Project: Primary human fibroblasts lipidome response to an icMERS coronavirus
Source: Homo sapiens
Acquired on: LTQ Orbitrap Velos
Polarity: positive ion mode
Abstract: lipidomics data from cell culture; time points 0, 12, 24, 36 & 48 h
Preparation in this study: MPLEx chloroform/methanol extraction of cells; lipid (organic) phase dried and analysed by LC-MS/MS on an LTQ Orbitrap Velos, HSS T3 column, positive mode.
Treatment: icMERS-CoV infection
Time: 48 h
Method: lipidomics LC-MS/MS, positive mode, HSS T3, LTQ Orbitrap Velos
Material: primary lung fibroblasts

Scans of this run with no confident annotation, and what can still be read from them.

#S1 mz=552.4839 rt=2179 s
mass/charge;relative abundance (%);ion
97.1009;6.4;C7H13+
111.1165;4.3;C8H15+
128.9540;2.6;
133.0859;100.0;
151.0971;2.1;
177.1120;29.5;
184.0735;2.2;
195.1226;6.5;C8H19O5+
239.1496;6.9;C10H23O6+
283.1748;16.5;C12H27O7+
535.4550;2.4;
Call: [M+NH4]+ of C30H62O7; a weak lead is CCCCCCCCCCCCCCCCCCOCCOCCOCCOCCOCCOCCO or something close to it. Likely class: Organooxygen compounds.
Chance of each structure for C30H62O7 [M+NH4]+: CCCCCCCCCCCCCCCCCCOCCOCCOCCOCCOCCOCCO, p=34% | none of these, p=66%

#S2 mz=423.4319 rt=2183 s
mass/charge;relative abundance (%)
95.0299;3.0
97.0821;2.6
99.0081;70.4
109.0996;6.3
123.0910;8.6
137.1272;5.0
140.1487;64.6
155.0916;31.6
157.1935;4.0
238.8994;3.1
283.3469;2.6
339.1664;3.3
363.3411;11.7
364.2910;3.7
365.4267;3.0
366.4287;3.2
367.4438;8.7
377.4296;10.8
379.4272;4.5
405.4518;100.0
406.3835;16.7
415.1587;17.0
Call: Best ion formula, uncertain: C27H55N2O+. A better scan would help confirm this. Much of the strong signal is not assigned to this ion.

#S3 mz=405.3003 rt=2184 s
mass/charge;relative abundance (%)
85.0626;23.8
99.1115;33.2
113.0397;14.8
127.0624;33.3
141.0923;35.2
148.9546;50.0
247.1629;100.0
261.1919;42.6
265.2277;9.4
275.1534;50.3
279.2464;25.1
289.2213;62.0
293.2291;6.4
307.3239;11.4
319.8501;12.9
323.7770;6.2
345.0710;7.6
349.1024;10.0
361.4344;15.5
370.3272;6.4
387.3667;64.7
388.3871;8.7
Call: Best ion formula, uncertain: C25H41O4+. A better scan would help confirm this. Much of the strong signal is not assigned to this ion.

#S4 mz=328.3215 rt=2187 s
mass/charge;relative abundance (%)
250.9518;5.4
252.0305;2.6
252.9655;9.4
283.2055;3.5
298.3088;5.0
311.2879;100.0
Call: Best ion formula, uncertain: C20H42NO2+. A better scan would help confirm this. Much of the strong signal is not assigned to this ion.

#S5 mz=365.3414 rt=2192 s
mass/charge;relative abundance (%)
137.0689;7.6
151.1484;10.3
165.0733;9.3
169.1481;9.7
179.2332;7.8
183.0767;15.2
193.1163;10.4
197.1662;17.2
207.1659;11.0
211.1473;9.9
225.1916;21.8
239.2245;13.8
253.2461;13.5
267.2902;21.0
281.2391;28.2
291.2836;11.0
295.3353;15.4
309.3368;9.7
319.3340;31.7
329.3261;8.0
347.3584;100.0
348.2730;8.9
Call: Best ion formula, uncertain: C24H45O2+. Much of the strong signal is not assigned to this ion.

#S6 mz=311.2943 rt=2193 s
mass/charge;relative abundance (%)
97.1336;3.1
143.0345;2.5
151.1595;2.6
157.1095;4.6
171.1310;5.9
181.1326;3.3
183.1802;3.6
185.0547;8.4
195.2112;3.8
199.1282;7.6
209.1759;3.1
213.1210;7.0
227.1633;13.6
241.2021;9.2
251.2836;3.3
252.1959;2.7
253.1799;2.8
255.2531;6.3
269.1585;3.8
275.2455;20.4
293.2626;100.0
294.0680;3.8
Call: Best ion formula, uncertain: C20H39O2+. Much of the strong signal is not assigned to this ion.

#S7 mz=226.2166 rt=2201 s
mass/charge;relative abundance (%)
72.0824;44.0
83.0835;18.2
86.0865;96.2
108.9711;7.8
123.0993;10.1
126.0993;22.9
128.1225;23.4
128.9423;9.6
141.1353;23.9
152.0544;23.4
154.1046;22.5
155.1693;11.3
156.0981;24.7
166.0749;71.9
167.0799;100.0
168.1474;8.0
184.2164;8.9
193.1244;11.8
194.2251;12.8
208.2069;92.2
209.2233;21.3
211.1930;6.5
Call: Best ion formula, uncertain: C14H28NO+. Much of the strong signal is not assigned to this ion.

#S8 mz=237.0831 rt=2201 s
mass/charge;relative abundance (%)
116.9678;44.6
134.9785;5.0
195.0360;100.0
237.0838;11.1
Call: Reads as calcium adduct ion (CaC8H21O3S+).

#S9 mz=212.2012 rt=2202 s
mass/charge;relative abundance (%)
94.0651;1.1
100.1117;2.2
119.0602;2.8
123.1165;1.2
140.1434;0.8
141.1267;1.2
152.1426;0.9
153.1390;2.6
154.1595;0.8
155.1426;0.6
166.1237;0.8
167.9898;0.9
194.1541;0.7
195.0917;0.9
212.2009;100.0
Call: Ion C13H26NO+, likely [M+H]+ of C13H25NO; structure open.

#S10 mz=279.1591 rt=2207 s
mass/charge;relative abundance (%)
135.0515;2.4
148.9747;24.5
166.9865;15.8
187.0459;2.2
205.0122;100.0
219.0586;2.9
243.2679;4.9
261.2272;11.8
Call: The ion is C16H23O4+. A better scan would help confirm this. Much of the strong signal is not assigned to this ion.

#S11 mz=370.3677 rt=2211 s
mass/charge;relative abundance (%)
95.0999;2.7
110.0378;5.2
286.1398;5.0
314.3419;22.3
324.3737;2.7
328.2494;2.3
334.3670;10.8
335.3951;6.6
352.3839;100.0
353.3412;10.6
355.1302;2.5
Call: Best ion formula, uncertain: C23H48NO2+. Much of the strong signal is not assigned to this ion.

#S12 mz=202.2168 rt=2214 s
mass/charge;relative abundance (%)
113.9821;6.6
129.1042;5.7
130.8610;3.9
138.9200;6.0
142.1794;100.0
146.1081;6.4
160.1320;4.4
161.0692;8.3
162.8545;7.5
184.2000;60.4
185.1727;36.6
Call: Best ion formula, uncertain: C12H28NO+. A better scan would help confirm this. Much of the strong signal is not assigned to this ion.

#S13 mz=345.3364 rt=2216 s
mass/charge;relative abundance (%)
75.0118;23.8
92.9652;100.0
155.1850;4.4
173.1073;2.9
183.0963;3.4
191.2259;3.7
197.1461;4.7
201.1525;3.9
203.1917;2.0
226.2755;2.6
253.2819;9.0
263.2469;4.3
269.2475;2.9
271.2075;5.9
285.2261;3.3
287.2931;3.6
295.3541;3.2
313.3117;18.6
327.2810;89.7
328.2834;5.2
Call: Best ion formula, uncertain: C21H45O3+. A better scan would help confirm this. Much of the strong signal is not assigned to this ion.

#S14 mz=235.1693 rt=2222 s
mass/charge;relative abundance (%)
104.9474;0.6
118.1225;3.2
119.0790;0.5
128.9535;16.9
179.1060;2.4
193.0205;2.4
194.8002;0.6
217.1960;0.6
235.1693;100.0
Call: Best ion formula, uncertain: C15H23O2+. The call may need more than this one scan.

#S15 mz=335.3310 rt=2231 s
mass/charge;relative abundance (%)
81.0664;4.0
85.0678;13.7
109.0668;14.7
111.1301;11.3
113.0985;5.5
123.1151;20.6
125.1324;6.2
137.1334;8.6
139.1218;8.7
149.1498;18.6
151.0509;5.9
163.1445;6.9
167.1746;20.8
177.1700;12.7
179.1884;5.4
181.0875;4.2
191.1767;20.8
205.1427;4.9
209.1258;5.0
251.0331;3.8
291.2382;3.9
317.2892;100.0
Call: The ion is C23H43O+. A better scan would help confirm this. Much of the strong signal is not assigned to this ion.

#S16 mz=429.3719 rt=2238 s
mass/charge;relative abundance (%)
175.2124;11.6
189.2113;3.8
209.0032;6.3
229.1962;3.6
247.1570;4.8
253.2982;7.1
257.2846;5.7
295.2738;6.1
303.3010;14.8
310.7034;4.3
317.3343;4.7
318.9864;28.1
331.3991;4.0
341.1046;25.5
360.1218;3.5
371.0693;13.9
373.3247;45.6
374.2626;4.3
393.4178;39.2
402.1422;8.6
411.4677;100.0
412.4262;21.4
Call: Best ion formula, uncertain: C29H49O2+. A better scan would help confirm this. Much of the strong signal is not assigned to this ion.

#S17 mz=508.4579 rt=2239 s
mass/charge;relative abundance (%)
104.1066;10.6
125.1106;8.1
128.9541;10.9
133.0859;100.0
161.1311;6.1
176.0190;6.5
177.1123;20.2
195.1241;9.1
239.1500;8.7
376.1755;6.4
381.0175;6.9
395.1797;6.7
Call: Fragments with one fitting formula: 133.0859 C6H13O3+, 104.1066 C5H14NO+. Possible markers: 133.0859 (polyethylene glycol unit). No confident formula. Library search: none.

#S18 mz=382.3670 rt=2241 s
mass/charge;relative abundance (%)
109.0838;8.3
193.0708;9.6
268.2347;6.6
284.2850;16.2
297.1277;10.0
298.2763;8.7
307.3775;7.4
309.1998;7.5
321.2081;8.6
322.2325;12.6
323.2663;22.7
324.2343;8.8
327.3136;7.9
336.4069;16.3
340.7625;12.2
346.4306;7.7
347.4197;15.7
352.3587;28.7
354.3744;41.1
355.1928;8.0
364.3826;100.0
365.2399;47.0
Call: Best ion formula, uncertain: C24H48NO2+. A better scan would help confirm this. Much of the strong signal is not assigned to this ion.

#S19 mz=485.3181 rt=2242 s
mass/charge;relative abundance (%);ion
373.1928;12.9;C22H30O3P+
429.2555;100.0;C26H38O3P+
485.3178;13.0;C30H46O3P+ precursor
Call: Best ion formula, uncertain: C30H46O3P+.

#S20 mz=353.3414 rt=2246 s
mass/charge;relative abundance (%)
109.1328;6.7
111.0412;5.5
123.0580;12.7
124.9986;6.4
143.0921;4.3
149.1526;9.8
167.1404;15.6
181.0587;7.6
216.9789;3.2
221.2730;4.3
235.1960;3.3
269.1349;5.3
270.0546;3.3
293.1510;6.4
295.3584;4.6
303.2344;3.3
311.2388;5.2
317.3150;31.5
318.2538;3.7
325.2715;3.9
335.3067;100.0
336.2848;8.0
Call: The ion is C23H45O2+. A better scan would help confirm this. Much of the strong signal is not assigned to this ion.

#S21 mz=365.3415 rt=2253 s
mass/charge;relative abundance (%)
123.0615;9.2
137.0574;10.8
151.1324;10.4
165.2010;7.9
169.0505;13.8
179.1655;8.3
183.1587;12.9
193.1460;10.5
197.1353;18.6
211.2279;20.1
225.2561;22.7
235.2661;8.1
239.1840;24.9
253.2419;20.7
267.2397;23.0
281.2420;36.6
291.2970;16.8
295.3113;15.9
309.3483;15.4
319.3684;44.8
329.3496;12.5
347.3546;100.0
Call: The ion is C24H45O2+. A better scan would help confirm this. Much of the strong signal is not assigned to this ion.

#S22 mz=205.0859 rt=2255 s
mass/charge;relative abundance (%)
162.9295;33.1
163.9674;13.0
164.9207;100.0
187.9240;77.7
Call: Likely inorganic or metal-containing ion.
